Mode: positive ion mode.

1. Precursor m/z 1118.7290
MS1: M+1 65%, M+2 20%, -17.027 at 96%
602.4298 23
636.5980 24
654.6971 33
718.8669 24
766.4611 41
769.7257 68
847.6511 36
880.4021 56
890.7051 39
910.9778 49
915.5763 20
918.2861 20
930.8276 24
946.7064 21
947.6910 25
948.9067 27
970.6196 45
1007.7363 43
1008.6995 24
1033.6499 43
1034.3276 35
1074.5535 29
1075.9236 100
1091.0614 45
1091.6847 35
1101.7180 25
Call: Best ion formula, uncertain: C60H96N9O11+. Another ion of the same compound would help confirm this. Retention 47.2 min. Energy setting: 35.

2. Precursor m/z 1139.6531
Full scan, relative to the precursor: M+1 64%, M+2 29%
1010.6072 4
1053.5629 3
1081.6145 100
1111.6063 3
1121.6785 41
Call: Likely Aureobasidin A, CCC(C)C1NC(=O)C2CCCN2C(=O)C(Cc2ccccc2)N(C)C(=O)C(Cc2ccccc2)NC(=O)C(C(C)C)N(C)C(=O)C(C(C)CC)OC(=O)C(C(C)(C)O)N(C)C(=O)C(CC(C)C)NC(=O)C(C(C)C)N(C)C1=O or a close isomer (C60H92N8O11, [M+K]+). Another ion of the same compound would help confirm this. Estimated probability 0.73. Retention 47.3 min. Energy setting: 35.

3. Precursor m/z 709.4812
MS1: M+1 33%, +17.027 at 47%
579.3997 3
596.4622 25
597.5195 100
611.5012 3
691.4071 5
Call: Best ion formula, uncertain: C40H70O8P+. This scan alone may not settle the call. Much of the strong signal is not assigned to this ion. Retention 47.3 min. Energy setting: 35.

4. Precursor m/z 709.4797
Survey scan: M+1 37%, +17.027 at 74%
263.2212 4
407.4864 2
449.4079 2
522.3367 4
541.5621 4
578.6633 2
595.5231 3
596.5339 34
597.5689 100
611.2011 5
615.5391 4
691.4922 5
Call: Best ion formula, uncertain: C40H70O8P+. This scan alone may not settle the call. Much of the strong signal is not assigned to this ion. Retention 47.2 min. Energy setting: 35.

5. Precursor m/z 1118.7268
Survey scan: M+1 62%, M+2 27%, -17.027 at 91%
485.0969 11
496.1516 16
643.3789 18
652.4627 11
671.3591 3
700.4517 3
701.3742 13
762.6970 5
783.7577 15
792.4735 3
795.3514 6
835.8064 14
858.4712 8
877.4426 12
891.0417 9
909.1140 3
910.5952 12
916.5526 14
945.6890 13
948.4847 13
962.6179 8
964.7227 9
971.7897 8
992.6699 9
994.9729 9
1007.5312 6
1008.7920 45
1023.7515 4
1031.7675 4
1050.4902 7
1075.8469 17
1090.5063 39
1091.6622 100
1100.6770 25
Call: Best ion formula, uncertain: C60H96N9O11+. Another ion of the same compound would help confirm this. Much of the strong signal is not assigned to this ion. Retention 47.2 min. Energy setting: 35.

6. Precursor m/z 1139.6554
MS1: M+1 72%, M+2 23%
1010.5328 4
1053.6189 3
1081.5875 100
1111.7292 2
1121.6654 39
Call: Likely Aureobasidin A, CCC(C)C1NC(=O)C2CCCN2C(=O)C(Cc2ccccc2)N(C)C(=O)C(Cc2ccccc2)NC(=O)C(C(C)C)N(C)C(=O)C(C(C)CC)OC(=O)C(C(C)(C)O)N(C)C(=O)C(CC(C)C)NC(=O)C(C(C)C)N(C)C1=O or a close isomer (C60H92N8O11, [M+K]+). Another ion of the same compound would help confirm this. Estimated probability 0.76. Retention 47.2 min. Energy setting: 35.

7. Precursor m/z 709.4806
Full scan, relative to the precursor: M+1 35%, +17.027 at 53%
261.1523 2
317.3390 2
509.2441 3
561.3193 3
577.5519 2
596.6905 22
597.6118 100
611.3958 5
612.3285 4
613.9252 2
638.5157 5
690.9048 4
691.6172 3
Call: Best ion formula, uncertain: C40H70O8P+. This scan alone may not settle the call. Much of the strong signal is not assigned to this ion. Retention 47.3 min. Energy setting: 35.

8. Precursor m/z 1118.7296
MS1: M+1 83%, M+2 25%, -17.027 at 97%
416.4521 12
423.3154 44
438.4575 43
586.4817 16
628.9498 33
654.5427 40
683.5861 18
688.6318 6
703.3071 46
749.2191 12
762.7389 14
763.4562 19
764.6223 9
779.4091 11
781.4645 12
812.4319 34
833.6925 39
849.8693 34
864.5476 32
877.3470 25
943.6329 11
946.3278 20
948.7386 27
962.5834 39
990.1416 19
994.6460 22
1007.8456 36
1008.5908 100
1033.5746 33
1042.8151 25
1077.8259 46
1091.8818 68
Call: Best ion formula, uncertain: C60H96N9O11+. Another ion of the same compound would help confirm this. Much of the strong signal is not assigned to this ion. Retention 47.1 min. Energy setting: 35.

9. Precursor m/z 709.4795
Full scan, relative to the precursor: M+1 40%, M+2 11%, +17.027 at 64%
522.7454 2
579.4926 5
596.6037 18
597.4907 100 C39H65O4+
611.2687 3
691.5368 5
Call: Best ion formula, uncertain: C40H70O8P+. This scan alone may not settle the call. Estimated probability 0.70. Retention 47.2 min. Energy setting: 35.
Ranked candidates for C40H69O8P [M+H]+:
  CCC=CCC=CCC=CCC=CCCCCCCCCC(=O)OC(COC(=O)CCCCCCCC=CCCCC)COP(=O)(O)OC, p=11%
  CCC=CCC=CCC=CCCCCCCCCCC(=O)OC(COC(=O)CCCCCCCC=CCC=CCCC)COP(=O)(O)OC, p=6%
  CCC=CCC=CCC=CCCCCCC(=O)OC(COC(=O)CCCCCCCCCC=CCC=CCCCCC)COP(=O)(O)OC, p=5%
  CCC=CCC=CCC=CCCCCCCCC(=O)OC(COC(=O)CCCCCCCC=CCC=CCCCCC)COP(=O)(O)OC, p=5%
  CCC=CCC=CCC=CCC=CCCCCCCC(=O)OC(COC(=O)CCCCCCCC=CCCCCCC)COP(=O)(O)OC, p=4%
  not listed, p=69%

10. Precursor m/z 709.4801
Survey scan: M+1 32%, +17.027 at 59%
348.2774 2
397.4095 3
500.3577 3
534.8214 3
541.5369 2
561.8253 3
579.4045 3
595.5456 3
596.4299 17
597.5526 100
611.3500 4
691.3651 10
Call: Best ion formula, uncertain: C40H70O8P+. This scan alone may not settle the call. Much of the strong signal is not assigned to this ion. Retention 47.1 min. Energy setting: 35.

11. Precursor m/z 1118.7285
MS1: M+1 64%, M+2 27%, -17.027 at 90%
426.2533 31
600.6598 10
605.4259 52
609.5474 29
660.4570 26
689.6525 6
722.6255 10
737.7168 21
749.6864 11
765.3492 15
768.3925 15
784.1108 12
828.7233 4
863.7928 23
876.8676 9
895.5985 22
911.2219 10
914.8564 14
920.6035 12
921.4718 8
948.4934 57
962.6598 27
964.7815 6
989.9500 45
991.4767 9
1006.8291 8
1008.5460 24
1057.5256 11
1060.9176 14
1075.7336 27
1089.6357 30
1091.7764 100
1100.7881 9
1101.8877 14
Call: Best ion formula, uncertain: C60H96N9O11+. Another ion of the same compound would help confirm this. Much of the strong signal is not assigned to this ion. Retention 47.3 min. Energy setting: 35.

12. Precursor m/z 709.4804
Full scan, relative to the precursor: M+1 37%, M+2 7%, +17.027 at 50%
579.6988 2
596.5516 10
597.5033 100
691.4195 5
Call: Best ion formula, uncertain: C40H70O8P+. This scan alone may not settle the call. Retention 47.2 min. Energy setting: 35.

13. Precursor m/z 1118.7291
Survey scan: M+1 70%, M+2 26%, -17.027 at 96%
486.4722 10 C27H60N5O2+
502.4020 9
602.6267 7
623.8693 10
685.8141 34
730.5337 19
752.2777 11
763.5596 20
773.9008 9
779.5914 12
799.2395 24
834.3669 10
851.3398 28
877.4642 41 C46H65N6O11+
895.5691 7
910.5033 69 C45H68N9O11+
946.6552 6
962.6486 13
965.3340 6
978.6732 9
985.7793 39
1004.4834 5
1008.5872 96
1073.9596 9
1075.8138 10
1090.8406 12
1091.7018 100
Call: Best ion formula, uncertain: C60H96N9O11+. Another ion of the same compound would help confirm this. Estimated probability 0.79. Retention 47.2 min. Energy setting: 35.

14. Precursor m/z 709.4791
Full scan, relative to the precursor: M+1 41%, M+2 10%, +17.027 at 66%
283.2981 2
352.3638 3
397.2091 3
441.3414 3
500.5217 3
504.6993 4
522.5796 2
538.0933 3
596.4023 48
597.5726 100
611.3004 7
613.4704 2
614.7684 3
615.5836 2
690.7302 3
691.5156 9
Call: Best ion formula, uncertain: C40H70O8P+. This scan alone may not settle the call. Much of the strong signal is not assigned to this ion. Retention 47.3 min. Energy setting: 35.

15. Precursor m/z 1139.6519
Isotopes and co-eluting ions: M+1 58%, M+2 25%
1010.4923 5 C52H73KN7O11+
1053.5457 2
1081.0529 7
1081.6799 100 C60H89N8O10+ (H3KO lost)
1111.5505 3
1121.6846 44
Call: Tentatively Aureobasidin A, CCC(C)C1NC(=O)C2CCCN2C(=O)C(Cc2ccccc2)N(C)C(=O)C(Cc2ccccc2)NC(=O)C(C(C)C)N(C)C(=O)C(C(C)CC)OC(=O)C(C(C)(C)O)N(C)C(=O)C(CC(C)C)NC(=O)C(C(C)C)N(C)C1=O or a related isomer (C60H92N8O11, [M+K]+). Another ion of the same compound would help confirm this. Estimated probability 0.51. Retention 47.3 min. Energy setting: 35.

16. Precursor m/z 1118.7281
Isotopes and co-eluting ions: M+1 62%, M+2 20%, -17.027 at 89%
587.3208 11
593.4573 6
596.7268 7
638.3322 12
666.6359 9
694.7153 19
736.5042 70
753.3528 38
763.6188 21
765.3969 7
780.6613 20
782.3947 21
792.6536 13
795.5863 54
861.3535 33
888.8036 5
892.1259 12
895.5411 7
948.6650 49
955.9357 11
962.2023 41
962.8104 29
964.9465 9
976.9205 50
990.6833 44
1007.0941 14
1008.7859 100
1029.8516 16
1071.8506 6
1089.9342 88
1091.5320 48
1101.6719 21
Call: Best ion formula, uncertain: C60H96N9O11+. Another ion of the same compound would help confirm this. Much of the strong signal is not assigned to this ion. Retention 47.3 min. Energy setting: 35.

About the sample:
Source given for the study: Brassica oleracea var. capitata
Instrument: LTQ-FT (Thermo Fisher Scientific)
Sample metadata: tissue: leaf; cultivar: Satsukiou; organism: Brassica oleracea var. capitata
Dataset: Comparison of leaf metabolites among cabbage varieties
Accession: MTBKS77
